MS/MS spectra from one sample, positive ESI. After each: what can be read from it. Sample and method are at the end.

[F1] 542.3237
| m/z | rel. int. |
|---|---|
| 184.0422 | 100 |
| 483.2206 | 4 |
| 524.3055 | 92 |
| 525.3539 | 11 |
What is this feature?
Ion formula probably C28H49NO7P+. This scan alone may not settle the call. Elutes at 5.9 min.

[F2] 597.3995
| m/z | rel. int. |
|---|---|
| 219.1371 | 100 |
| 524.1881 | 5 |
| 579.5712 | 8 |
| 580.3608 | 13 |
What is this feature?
Candidate ion formulas, none certain: C33H57O9+ 0.21. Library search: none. Elutes at 9.3 min.

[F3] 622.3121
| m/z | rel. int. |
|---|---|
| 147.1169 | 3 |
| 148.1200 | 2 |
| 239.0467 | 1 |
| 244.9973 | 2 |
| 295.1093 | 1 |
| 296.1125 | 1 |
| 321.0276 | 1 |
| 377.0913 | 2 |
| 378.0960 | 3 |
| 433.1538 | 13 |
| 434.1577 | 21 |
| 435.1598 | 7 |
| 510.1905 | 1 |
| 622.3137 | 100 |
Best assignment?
Ion formula probably C33H51O7P2+. The selected precursor is its M+1 isotope peak. Elutes at 12.3 min.

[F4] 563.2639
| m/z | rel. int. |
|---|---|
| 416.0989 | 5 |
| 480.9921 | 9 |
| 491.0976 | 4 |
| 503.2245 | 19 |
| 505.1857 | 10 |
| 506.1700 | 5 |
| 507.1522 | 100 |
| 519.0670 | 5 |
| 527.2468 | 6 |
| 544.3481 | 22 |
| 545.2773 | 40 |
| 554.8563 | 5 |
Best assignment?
Ion formula probably C34H35N4O4+. This scan alone may not settle the call. Much of the strong signal is not assigned to this ion. Elutes at 5.2 min.

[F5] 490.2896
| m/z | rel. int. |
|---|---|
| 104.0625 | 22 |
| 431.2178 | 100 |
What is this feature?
Probably LPC 14:0, C22H46NO7P, as [M+Na]+. This scan alone may not settle the call. Estimated probability 0.85. Elutes at 6.4 min.
Peak formulas, by exact mass: m/z 431.2178 C19H37NaO7P+

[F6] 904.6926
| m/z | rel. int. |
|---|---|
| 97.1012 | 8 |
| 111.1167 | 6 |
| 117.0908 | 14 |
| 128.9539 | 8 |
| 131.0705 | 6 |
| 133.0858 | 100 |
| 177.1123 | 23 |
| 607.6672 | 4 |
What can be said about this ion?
Tentatively CCCCCCCCCCCCCCCCCCOCCOCCOCCOCCOCCOCCOCCOCCOCCOCCOCCOCCOCCOCCO or a related isomer (C46H94O15, [M+NH4]+). Estimated probability 0.58. Elutes at 11.5 min.
Possible structures for C46H94O15 [M+NH4]+ (probability): CCCCCCCCCCCCCCCCCCOCCOCCOCCOCCOCCOCCOCCOCCOCCOCCOCCOCCOCCOCCO 58% | not listed 42%
Peak formulas, by exact mass: m/z 97.1012 C7H13+ | m/z 111.1167 C8H15+ | m/z 117.0908 C6H13O2+ | m/z 131.0705 C6H11O3+ | m/z 133.0858 C6H13O3+ | m/z 177.1123 C8H17O4+

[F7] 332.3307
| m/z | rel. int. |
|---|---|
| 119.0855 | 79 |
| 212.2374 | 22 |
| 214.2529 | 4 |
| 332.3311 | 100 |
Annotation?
Likely dodecyl-[(4-ethylphenyl)methyl]-dimethylazanium, CCCCCCCCCCCC[N+](C)(C)Cc1ccc(CC)cc1 or a close isomer (C23H42N, [M]+). Class: Benzene and substituted derivatives. Estimated probability 0.72. Elutes at 7.2 min.
Possible structures for C23H42N [M]+ (probability): dodecyl-[(4-ethylphenyl)methyl]-dimethylazanium, CCCCCCCCCCCC[N+](C)(C)Cc1ccc(CC)cc1 72% | not listed 28%
Peak formulas, by exact mass: m/z 119.0855 C9H11+ | m/z 212.2374 C14H30N+ | m/z 214.2529 C14H32N+ | m/z 332.3311 precursor

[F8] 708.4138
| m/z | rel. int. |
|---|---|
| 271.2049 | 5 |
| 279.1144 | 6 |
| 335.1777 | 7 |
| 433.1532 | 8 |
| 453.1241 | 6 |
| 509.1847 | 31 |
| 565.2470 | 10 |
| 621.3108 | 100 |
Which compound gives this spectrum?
Candidate ion formulas, none certain: C38H64NO7P2+ 0.31. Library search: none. Elutes at 12.3 min.

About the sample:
Organism: Homo sapiens
Acquired on: LTQ Velos ETD
This injection: material: blood plasma; method: LC-MS/MS lipidomics, positive mode; clinical group: undiagnosed disease network participant (proband or relative)
Title: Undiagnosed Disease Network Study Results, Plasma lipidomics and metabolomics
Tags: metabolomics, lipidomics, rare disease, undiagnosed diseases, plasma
